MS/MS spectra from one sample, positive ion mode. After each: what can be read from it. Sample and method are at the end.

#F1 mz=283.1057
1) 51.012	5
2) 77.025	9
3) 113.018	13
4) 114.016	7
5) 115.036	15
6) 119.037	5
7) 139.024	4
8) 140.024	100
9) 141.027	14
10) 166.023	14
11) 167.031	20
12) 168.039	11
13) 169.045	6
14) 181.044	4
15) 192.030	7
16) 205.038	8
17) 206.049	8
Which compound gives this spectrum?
Ion C16H15N2O3+, likely [M+H]+ of C16H14N2O3; structure open. Likely class: Harmala alkaloids. A better scan would help confirm this. RT = 1.0 min

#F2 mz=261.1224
1) 51.023	12 C4H3+
2) 53.038	17 C4H5+
3) 55.018	25 C3H3O+
4) 58.028	20 C2H4NO+
5) 65.039	35 C5H5+ (C9H12N2O3 lost)
6) 69.046	11 C3H5N2+ (C11H12O3 lost)
7) 70.065	87 C4H8N+ (C10H9NO3 lost)
8) 71.067	26
9) 77.037	100 C6H5+ (C8H12N2O3 lost)
10) 79.055	7 C6H7+ (C8H10N2O3 lost)
11) 91.054	45 C7H7+ (C7H10N2O3 lost)
12) 94.038	10
13) 103.052	10 C8H7+ (C6H10N2O3 lost)
14) 107.047	61 C7H7O+ (C7H10N2O2 lost)
15) 108.049	7
16) 110.042	7
17) 118.060	11
18) 125.068	9
Which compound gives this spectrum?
Likely cyclo(tyrosyl-prolyl), O=C1NC(Cc2ccc(O)cc2)C(=O)N2CCCC12 or a close isomer (C14H16N2O3, [M+H]+). Likely class: Carboxylic acids and derivatives. RT = 1.0 min.
Possible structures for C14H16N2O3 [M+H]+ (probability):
cyclo(tyrosyl-prolyl), O=C1NC(Cc2ccc(O)cc2)C(=O)N2CCCC12 (90%)
something else (10%)

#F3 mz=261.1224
1) 51.022	15 C4H3+
2) 53.023	8
3) 53.035	5
4) 55.018	22 C3H3O+
5) 65.039	11 C5H5+ (C9H12N2O3 lost)
6) 66.044	6
7) 67.043	5
8) 68.046	6
9) 70.064	100 C4H8N+ (C10H9NO3 lost)
10) 71.065	4
11) 77.037	52 C6H5+ (C8H12N2O3 lost)
12) 78.041	17
13) 82.031	7
14) 86.062	8
15) 91.052	28 C7H7+ (C7H10N2O3 lost)
16) 96.052	5
17) 103.054	8 C8H7+ (C6H10N2O3 lost)
18) 107.046	10
Best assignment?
Likely cyclo(tyrosyl-prolyl), O=C1NC(Cc2ccc(O)cc2)C(=O)N2CCCC12 or a close isomer (C14H16N2O3, [M+H]+). Likely class: Carboxylic acids and derivatives. RT = 1.0 min.
Possible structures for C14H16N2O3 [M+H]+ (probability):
cyclo(tyrosyl-prolyl), O=C1NC(Cc2ccc(O)cc2)C(=O)N2CCCC12 (89%)
something else (11%)

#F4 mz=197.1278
1) 51.031	9
2) 55.063	9
3) 56.063	9
4) 65.048	11
5) 69.053	13
6) 70.077	100
7) 71.081	13
8) 72.089	5
9) 86.028	4
10) 87.035	6
11) 101.058	9 C5H9O2+ (C5H8N2 lost)
12) 126.062	10
13) 154.090	6
Which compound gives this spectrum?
Ion formula probably C10H17N2O2+. RT = 1.0 min

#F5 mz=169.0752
1) 51.022	9 C4H3+ (C7H6N2 lost)
2) 52.029	5
3) 53.036	5
4) 62.014	24
5) 63.023	100 C5H3+ (C6H6N2 lost)
6) 64.028	5
7) 65.037	45 C5H5+ (C6H4N2 lost)
8) 74.013	10
9) 75.023	19
10) 87.022	6
11) 89.037	51 C7H5+ (C4H4N2 lost)
12) 90.038	7
13) 98.014	6
14) 113.037	26 C9H5+ (C2H4N2 lost)
15) 114.042	15
16) 115.055	30 C9H7+ (C2H2N2 lost)
17) 140.047	24
18) 167.052	6
Annotation?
Tentatively Norharman, c1ccc2c(c1)[nH]c1cnccc12 (C11H8N2, [M+H]+). RT = 1.0 min.
Possible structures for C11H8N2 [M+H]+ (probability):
Norharman, c1ccc2c(c1)[nH]c1cnccc12 (53%)
C1=Cc2c[nH]c3cccc(c23)C=N1 (4%)
something else (43%)

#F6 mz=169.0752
1) 51.022	30 C4H3+ (C7H6N2 lost)
2) 62.014	20
3) 63.023	100 C5H3+ (C6H6N2 lost)
4) 64.027	20
5) 65.038	33 C5H5+ (C6H4N2 lost)
6) 74.014	23
7) 75.022	13
8) 76.027	9
9) 87.021	15
10) 88.030	27
11) 89.038	73 C7H5+ (C4H4N2 lost)
12) 90.042	8
13) 113.037	26 C9H5+ (C2H4N2 lost)
14) 114.041	23
15) 115.051	30
16) 140.050	17 C10H6N+ (CH3N lost)
17) 141.049	10
18) 141.058	8
What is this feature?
Tentatively Norharman, c1ccc2c(c1)[nH]c1cnccc12 (C11H8N2, [M+H]+). RT = 1.0 min.
Possible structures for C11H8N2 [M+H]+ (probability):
Norharman, c1ccc2c(c1)[nH]c1cnccc12 (53%)
C1=Cc2c[nH]c3cccc(c23)C=N1 (4%)
something else (43%)

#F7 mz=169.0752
1) 51.023	27 C4H3+ (C7H6N2 lost)
2) 52.028	10
3) 63.022	85 C5H3+ (C6H6N2 lost)
4) 64.025	15
5) 65.037	53 C5H5+ (C6H4N2 lost)
6) 74.013	30
7) 75.021	37
8) 76.029	11
9) 87.024	10
10) 88.030	22
11) 89.038	100 C7H5+ (C4H4N2 lost)
12) 90.040	14
13) 113.037	39 C9H5+ (C2H4N2 lost)
14) 114.044	34
15) 115.053	63 C9H7+ (C2H2N2 lost)
16) 116.049	11 C8H6N+ (C3H3N lost)
17) 140.046	10
18) 141.052	10
What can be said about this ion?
Tentatively Norharman, c1ccc2c(c1)[nH]c1cnccc12 (C11H8N2, [M+H]+). RT = 1.1 min.
Possible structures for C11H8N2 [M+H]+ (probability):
Norharman, c1ccc2c(c1)[nH]c1cnccc12 (53%)
C1=Cc2c[nH]c3cccc(c23)C=N1 (4%)
something else (43%)

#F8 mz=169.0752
1) 51.024	20 C4H3+ (C7H6N2 lost)
2) 62.015	31
3) 63.022	83 C5H3+ (C6H6N2 lost)
4) 65.024	7
5) 65.038	45 C5H5+ (C6H4N2 lost)
6) 74.015	22
7) 75.024	13
8) 76.028	7
9) 87.024	16
10) 88.030	24
11) 89.038	100 C7H5+ (C4H4N2 lost)
12) 90.041	16
13) 113.036	17
14) 114.045	9
15) 115.054	35 C9H7+ (C2H2N2 lost)
16) 139.041	6
17) 140.047	14
18) 141.047	12
Which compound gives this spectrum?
Tentatively Norharman, c1ccc2c(c1)[nH]c1cnccc12 (C11H8N2, [M+H]+). RT = 1.1 min.
Possible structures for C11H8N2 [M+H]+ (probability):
Norharman, c1ccc2c(c1)[nH]c1cnccc12 (53%)
C1=Cc2c[nH]c3cccc(c23)C=N1 (4%)
something else (43%)

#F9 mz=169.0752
1) 51.022	23 C4H3+ (C7H6N2 lost)
2) 52.028	10
3) 62.015	36
4) 63.022	76 C5H3+ (C6H6N2 lost)
5) 64.026	16
6) 65.037	49
7) 74.016	11
8) 75.021	10
9) 88.028	27
10) 89.037	100 C7H5+ (C4H4N2 lost)
11) 90.037	22
12) 101.039	6 C8H5+ (C3H4N2 lost)
13) 113.037	44 C9H5+ (C2H4N2 lost)
14) 114.042	15
15) 115.053	39 C9H7+ (C2H2N2 lost)
16) 117.049	7
17) 140.049	14 C10H6N+ (CH3N lost)
18) 141.047	12
What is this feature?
Tentatively Norharman, c1ccc2c(c1)[nH]c1cnccc12 (C11H8N2, [M+H]+). RT = 1.1 min.
Possible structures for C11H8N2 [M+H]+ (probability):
Norharman, c1ccc2c(c1)[nH]c1cnccc12 (52%)
C1=Cc2c[nH]c3cccc(c23)C=N1 (4%)
something else (44%)

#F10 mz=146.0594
1) 51.022	100 C4H3+ (C5H5NO lost)
2) 52.028	22
3) 63.020	11
4) 64.032	16
5) 65.036	15
6) 74.013	5
7) 74.980	7
8) 77.036	24
9) 79.051	13
10) 81.974	6
11) 89.038	6 C7H5+ (C2H3NO lost)
12) 91.056	9
13) 116.043	8
Which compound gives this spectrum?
Composition C9H8NO+; not identified further. A better scan would help confirm this. RT = 1.1 min

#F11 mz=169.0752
1) 51.022	28 C4H3+ (C7H6N2 lost)
2) 62.015	37
3) 63.022	100 C5H3+ (C6H6N2 lost)
4) 64.017	13 C4H2N+ (C7H7N lost)
5) 64.025	9
6) 65.037	77 C5H5+ (C6H4N2 lost)
7) 75.023	20
8) 87.020	9
9) 88.031	10
10) 89.038	49 C7H5+ (C4H4N2 lost)
11) 90.040	14
12) 99.022	10
13) 113.034	26
14) 114.047	12
15) 115.053	29 C9H7+ (C2H2N2 lost)
16) 116.056	9
17) 140.046	8
18) 141.052	11
Which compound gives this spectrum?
Tentatively Norharman, c1ccc2c(c1)[nH]c1cnccc12 (C11H8N2, [M+H]+). RT = 1.1 min.
Possible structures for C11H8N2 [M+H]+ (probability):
Norharman, c1ccc2c(c1)[nH]c1cnccc12 (52%)
C1=Cc2c[nH]c3cccc(c23)C=N1 (4%)
something else (44%)

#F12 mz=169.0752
1) 51.023	27 C4H3+ (C7H6N2 lost)
2) 52.018	18 C3H2N+ (C8H7N lost)
3) 61.008	11
4) 62.014	17
5) 63.023	100 C5H3+ (C6H6N2 lost)
6) 65.040	30 C5H5+ (C6H4N2 lost)
7) 74.016	12
8) 75.024	17
9) 86.017	14
10) 87.020	15
11) 88.028	29
12) 89.038	83 C7H5+ (C4H4N2 lost)
13) 90.041	13
14) 113.039	22 C9H5+ (C2H4N2 lost)
15) 114.046	11
16) 115.055	45 C9H7+ (C2H2N2 lost)
17) 140.047	20
18) 141.052	14
Annotation?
Tentatively Norharman, c1ccc2c(c1)[nH]c1cnccc12 (C11H8N2, [M+H]+). RT = 1.1 min.
Possible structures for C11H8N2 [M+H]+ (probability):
Norharman, c1ccc2c(c1)[nH]c1cnccc12 (53%)
C1=Cc2c[nH]c3cccc(c23)C=N1 (4%)
something else (43%)

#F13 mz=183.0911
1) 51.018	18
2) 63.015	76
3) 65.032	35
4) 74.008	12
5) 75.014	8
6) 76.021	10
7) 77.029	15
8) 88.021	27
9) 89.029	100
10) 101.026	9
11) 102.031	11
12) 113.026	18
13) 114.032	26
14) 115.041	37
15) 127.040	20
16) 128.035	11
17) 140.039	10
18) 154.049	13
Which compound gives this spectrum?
Composition C12H11N2+; not identified further. A better scan would help confirm this. Much of the strong signal is not assigned to this ion. RT = 1.1 min

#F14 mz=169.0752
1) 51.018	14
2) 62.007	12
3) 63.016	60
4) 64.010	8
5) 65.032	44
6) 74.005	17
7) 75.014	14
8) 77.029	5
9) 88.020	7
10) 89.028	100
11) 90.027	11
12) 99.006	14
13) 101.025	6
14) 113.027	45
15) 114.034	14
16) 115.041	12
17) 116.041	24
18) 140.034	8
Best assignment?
Composition C11H9N2+; not identified further. A better scan would help confirm this. Much of the strong signal is not assigned to this ion. RT = 1.1 min

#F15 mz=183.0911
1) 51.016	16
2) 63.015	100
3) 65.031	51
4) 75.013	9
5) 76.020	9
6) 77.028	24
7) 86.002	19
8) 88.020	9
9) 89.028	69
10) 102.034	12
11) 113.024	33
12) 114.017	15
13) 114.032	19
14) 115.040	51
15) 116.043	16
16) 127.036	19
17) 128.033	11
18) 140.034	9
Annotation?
Ion formula probably C12H11N2+. A better scan would help confirm this. Much of the strong signal is not assigned to this ion. RT = 1.1 min

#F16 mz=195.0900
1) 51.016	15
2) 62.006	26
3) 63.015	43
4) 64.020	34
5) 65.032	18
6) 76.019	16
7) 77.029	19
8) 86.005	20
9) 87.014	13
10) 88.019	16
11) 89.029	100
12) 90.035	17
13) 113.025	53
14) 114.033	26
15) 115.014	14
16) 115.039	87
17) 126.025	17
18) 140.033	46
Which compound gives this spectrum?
Composition C13H11N2+; not identified further. A better scan would help confirm this. Much of the strong signal is not assigned to this ion. RT = 1.1 min

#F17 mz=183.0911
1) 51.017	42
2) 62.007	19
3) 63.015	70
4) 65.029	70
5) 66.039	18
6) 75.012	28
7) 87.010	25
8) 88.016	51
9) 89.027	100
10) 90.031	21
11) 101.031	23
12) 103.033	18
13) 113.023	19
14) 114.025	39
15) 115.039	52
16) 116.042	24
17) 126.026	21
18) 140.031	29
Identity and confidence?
Composition C12H11N2+; not identified further. A better scan would help confirm this. Much of the strong signal is not assigned to this ion. RT = 1.1 min

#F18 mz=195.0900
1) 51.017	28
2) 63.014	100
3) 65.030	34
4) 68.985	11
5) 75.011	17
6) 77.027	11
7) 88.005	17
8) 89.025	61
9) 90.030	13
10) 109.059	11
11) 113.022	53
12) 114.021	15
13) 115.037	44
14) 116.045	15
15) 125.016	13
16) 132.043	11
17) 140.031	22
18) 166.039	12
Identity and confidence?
Composition C13H11N2+; not identified further. A better scan would help confirm this. Much of the strong signal is not assigned to this ion. RT = 1.1 min

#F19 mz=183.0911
1) 51.023	24 C4H3+ (C8H8N2 lost)
2) 62.013	11
3) 63.022	87 C5H3+ (C7H8N2 lost)
4) 64.029	11
5) 65.037	44 C5H5+ (C7H6N2 lost)
6) 75.023	21
7) 77.038	45 C6H5+ (C6H6N2 lost)
8) 87.024	16
9) 89.039	100 C7H5+ (C5H6N2 lost)
10) 90.041	10
11) 102.043	18
12) 113.034	26
13) 114.045	30
14) 115.053	65 C9H7+ (C3H4N2 lost)
15) 127.053	11 C10H7+ (C2H4N2 lost)
16) 128.049	18 C9H6N+ (C3H5N lost)
17) 140.050	14 C10H6N+ (C2H5N lost)
18) 154.063	10
Identity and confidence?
Tentatively Harman, Cc1nccc2c1[nH]c1ccccc12 (C12H10N2, [M+H]+). RT = 1.1 min.
Possible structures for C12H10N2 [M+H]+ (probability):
Harman, Cc1nccc2c1[nH]c1ccccc12 (53%)
Marinoquinoline A, Cc1nc2ccccc2c2cc[nH]c12 (3%)
something else (44%)

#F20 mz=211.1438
1) 51.015	11
2) 55.008	6
3) 68.035	6
4) 68.049	5 C4H6N+ (C7H13NO2 lost)
5) 69.037	7
6) 70.054	100
7) 71.054	14
8) 72.030	5
9) 77.026	11
What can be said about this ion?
Ion formula probably C11H19N2O2+. A better scan would help confirm this. RT = 1.1 min

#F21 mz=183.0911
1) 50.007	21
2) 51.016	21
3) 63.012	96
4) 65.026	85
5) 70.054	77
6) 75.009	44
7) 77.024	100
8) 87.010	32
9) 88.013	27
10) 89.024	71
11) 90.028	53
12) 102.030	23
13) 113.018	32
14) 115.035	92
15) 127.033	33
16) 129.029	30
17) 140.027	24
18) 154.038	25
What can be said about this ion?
Composition C12H11N2+; not identified further. A better scan would help confirm this. Much of the strong signal is not assigned to this ion. RT = 1.1 min

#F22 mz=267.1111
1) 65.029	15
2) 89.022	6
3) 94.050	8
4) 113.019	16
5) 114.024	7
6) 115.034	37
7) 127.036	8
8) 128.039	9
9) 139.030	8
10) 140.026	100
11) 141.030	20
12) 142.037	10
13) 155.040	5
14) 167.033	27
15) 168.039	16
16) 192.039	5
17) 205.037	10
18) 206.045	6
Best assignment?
[M+Na]+ of C14H16N2O2; a weak lead is cyclo(L-Phe-D-Pro), O=C1NC(Cc2ccccc2)C(=O)N2CCCC12 or something close to it. Another ion of the same compound would help confirm this. RT = 1.1 min

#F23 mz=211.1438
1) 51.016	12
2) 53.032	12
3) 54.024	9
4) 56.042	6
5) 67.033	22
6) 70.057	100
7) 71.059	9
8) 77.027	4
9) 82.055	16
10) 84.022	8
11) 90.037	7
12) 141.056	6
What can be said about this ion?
Ion formula probably C11H19N2O2+. A better scan would help confirm this. Much of the strong signal is not assigned to this ion. RT = 1.2 min

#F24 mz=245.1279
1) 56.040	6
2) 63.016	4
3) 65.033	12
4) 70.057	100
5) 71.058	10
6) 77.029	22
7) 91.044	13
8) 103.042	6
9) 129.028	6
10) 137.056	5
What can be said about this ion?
Ion formula probably C14H17N2O2+. A better scan would help confirm this. Much of the strong signal is not assigned to this ion. RT = 1.2 min

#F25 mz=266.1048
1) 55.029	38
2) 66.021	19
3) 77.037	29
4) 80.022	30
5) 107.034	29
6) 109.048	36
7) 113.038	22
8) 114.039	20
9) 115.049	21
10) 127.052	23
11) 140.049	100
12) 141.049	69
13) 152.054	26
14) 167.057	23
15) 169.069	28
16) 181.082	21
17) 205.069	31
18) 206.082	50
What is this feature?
Neutral losses: C2H4O2 to 206.082. By mass alone: 113.038 C9H5+, 80.022 C3H2N3+, 55.029 C2H3N2+. RT = 1.2 min

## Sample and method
Species: Antarctic bacteria
Instrument: Agilent QTOF
Study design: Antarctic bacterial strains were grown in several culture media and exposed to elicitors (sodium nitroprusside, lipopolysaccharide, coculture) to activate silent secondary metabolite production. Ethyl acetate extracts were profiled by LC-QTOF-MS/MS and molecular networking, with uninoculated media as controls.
This injection: medium: IMA
Data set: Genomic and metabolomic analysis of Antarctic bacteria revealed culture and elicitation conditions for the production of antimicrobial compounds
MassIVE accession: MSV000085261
